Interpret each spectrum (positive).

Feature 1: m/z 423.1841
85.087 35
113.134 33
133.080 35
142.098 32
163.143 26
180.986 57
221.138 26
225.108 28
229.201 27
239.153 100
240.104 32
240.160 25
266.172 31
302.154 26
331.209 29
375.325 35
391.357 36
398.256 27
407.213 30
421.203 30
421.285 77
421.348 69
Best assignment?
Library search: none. Formula: undetermined. Fragments with one fitting formula: 163.143 C7H19N2O2+, 113.134 C8H17+. Observed at 392 s.

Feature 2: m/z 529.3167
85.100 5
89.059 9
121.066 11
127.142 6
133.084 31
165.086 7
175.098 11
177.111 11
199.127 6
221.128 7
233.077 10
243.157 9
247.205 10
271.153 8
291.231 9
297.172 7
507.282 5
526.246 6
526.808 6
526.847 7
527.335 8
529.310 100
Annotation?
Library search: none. Formula: undetermined. Fragments with one fitting formula: 89.059 C4H9O2+, 85.100 C6H13+. Observed at 379 s.

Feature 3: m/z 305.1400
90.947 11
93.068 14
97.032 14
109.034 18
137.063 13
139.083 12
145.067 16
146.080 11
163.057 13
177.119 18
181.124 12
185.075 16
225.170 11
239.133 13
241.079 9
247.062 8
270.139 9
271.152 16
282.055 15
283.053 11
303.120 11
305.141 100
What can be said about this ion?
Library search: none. Formula: undetermined. Mass differences fit H2S to 271.152. Fragments with one fitting formula: 146.080 C6H12NO3+. Observed at 212 s.

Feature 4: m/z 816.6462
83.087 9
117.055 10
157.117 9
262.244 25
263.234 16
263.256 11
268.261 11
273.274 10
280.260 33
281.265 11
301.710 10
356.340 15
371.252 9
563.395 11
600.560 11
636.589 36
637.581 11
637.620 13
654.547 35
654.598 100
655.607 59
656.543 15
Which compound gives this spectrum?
Ion formula probably C46H90NO10+. This scan alone may not settle the call. Estimated probability 0.68. Observed at 587 s.
Peaks: 83.087 C6H11+; 117.055 C5H9O3+; 263.234 C18H31O+; 268.261 C17H34NO+; 600.560 C36H74NO5+; 636.589 C40H78NO4+; 637.581 C40H77O5+; 637.620 C41H81O4+; 654.598 C40H80NO5+; 655.607 C44H79O3+; 656.543 C38H74NO7+

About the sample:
Species: Homo sapiens
MS platform: maXis
Study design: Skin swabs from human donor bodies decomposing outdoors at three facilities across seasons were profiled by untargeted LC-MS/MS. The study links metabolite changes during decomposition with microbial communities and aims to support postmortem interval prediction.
Material: skin swab
Extract: 80% methanol
Method: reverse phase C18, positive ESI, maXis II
Treatment: decomposition of donor body outdoors
Clinical group: deceased
Study: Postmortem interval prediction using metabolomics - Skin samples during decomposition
